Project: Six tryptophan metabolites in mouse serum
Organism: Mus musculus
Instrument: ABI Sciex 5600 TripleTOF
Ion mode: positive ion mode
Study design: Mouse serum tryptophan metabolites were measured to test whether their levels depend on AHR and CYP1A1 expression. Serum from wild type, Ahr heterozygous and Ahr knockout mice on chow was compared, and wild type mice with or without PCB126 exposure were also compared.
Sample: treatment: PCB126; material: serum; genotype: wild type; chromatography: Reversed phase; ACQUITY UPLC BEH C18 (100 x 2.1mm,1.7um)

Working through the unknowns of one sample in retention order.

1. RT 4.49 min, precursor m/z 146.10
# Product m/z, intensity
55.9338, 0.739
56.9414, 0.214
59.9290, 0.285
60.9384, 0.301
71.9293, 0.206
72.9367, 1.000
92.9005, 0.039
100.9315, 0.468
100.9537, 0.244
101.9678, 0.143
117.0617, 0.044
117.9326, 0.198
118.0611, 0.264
Likely inorganic or metal-containing ion. Estimated probability 0.80.

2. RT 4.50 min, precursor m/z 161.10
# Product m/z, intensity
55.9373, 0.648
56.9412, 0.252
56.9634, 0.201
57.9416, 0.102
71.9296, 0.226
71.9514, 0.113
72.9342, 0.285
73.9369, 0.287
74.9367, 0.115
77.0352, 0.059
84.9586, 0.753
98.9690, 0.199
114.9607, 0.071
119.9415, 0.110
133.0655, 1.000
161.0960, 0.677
Likely inorganic or metal-containing ion. A better scan would help confirm this. Estimated probability 0.78.

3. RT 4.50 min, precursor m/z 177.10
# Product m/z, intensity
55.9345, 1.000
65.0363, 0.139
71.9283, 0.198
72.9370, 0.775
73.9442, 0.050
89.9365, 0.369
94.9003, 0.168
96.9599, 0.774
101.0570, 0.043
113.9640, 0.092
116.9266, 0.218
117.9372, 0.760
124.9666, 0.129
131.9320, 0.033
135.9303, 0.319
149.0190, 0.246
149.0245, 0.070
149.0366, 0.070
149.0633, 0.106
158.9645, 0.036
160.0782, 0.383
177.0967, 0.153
Likely inorganic or metal-containing ion. Estimated probability 0.80.

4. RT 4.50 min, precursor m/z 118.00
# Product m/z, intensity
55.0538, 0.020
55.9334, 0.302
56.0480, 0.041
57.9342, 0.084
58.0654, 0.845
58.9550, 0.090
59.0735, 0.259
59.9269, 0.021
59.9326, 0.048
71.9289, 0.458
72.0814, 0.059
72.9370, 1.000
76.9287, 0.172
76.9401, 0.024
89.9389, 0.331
Likely inorganic or metal-containing ion. Estimated probability 0.80.

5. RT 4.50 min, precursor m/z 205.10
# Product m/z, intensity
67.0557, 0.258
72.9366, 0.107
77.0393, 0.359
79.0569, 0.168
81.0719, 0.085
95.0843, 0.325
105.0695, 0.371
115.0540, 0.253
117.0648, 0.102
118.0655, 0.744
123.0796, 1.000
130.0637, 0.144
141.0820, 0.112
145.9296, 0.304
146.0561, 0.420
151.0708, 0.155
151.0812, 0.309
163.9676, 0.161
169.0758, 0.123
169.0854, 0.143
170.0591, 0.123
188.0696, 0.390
Likely inorganic or metal-containing ion. A better scan would help confirm this. Estimated probability 0.78.

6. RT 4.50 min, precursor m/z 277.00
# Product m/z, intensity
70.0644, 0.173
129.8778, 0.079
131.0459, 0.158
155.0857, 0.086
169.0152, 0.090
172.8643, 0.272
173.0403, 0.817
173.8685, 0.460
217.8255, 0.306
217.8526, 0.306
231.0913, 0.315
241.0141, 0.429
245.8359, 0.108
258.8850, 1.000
Likely inorganic or metal-containing ion. A better scan would help confirm this. Estimated probability 0.78.

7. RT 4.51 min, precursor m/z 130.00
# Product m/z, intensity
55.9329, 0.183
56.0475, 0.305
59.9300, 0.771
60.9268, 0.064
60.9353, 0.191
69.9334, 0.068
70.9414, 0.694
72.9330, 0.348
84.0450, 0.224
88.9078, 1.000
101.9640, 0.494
Likely inorganic or metal-containing ion. Estimated probability 0.80.

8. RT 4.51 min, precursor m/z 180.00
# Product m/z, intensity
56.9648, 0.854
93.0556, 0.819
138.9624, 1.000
Likely inorganic or metal-containing ion. A better scan would help confirm this. Estimated probability 0.78.

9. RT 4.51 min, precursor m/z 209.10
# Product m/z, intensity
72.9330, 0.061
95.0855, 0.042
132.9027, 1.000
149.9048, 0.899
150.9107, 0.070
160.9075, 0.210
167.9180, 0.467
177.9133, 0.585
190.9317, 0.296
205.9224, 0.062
Likely inorganic or metal-containing ion. Estimated probability 0.80.

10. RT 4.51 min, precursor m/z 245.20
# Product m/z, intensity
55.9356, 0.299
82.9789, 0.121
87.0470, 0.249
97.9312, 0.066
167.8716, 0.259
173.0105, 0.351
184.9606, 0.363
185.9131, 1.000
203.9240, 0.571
Likely inorganic or metal-containing ion. A better scan would help confirm this. Estimated probability 0.78.

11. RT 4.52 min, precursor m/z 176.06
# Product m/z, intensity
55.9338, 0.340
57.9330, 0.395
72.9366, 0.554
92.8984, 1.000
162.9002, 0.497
Likely inorganic or metal-containing ion. A better scan would help confirm this. Estimated probability 0.78.

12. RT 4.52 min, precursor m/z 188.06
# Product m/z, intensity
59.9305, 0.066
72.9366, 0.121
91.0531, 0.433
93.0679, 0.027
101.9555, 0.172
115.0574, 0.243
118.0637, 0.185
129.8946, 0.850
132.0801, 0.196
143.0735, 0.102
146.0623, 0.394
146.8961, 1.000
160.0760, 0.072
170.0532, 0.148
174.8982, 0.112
Likely inorganic or metal-containing ion. A better scan would help confirm this. Estimated probability 0.78.

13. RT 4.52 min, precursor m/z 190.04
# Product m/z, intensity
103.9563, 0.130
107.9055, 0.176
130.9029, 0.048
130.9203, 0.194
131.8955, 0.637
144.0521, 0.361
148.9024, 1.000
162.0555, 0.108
Likely inorganic or metal-containing ion. Estimated probability 0.80.

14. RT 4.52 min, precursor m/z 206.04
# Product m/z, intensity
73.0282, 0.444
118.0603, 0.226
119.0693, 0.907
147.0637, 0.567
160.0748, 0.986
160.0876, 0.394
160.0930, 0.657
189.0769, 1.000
Likely inorganic or metal-containing ion. A better scan would help confirm this. Estimated probability 0.78.

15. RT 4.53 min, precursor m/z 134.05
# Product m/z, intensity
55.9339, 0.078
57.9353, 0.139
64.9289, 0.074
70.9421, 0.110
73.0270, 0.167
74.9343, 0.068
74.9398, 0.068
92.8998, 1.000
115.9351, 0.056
Likely inorganic or metal-containing ion. A better scan would help confirm this. Estimated probability 0.78.

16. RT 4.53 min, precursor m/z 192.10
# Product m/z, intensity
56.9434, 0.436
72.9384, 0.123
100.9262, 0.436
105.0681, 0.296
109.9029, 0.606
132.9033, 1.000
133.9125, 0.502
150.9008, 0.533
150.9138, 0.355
Likely inorganic or metal-containing ion. A better scan would help confirm this. Estimated probability 0.78. The spectrum may be mixed.

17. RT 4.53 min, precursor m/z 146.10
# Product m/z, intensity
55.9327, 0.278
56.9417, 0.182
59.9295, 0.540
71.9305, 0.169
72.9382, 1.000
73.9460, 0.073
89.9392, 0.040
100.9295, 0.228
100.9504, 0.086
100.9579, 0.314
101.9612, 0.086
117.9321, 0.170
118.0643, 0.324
Likely inorganic or metal-containing ion. Estimated probability 0.80.

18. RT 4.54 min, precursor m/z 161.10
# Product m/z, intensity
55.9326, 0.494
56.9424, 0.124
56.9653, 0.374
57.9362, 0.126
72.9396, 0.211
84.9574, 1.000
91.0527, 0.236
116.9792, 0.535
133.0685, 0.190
Likely inorganic or metal-containing ion. A better scan would help confirm this. Estimated probability 0.78.

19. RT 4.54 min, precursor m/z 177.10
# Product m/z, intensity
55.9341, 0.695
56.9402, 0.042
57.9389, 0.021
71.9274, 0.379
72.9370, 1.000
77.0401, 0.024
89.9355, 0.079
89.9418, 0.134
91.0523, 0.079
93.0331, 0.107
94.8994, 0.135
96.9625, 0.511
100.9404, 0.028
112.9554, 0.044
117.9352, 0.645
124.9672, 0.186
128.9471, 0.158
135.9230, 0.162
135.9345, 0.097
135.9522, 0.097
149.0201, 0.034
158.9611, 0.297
Likely inorganic or metal-containing ion. Estimated probability 0.80.

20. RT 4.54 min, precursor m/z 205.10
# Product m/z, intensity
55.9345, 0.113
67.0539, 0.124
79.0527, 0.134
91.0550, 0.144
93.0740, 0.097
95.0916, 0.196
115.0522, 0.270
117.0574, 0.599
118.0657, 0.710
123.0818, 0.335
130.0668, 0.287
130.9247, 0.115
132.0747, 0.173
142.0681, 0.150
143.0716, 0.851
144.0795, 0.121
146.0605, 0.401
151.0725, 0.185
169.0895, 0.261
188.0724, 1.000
Likely inorganic or metal-containing ion. A better scan would help confirm this. Estimated probability 0.78.

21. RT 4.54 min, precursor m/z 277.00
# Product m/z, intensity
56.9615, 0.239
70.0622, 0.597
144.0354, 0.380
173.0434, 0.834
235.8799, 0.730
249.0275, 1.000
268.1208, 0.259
Likely inorganic or metal-containing ion. A better scan would help confirm this. Estimated probability 0.78.

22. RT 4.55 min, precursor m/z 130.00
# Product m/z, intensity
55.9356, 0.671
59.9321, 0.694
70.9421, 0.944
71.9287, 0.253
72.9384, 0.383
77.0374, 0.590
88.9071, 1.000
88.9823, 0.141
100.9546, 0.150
Likely inorganic or metal-containing ion. Estimated probability 0.80.
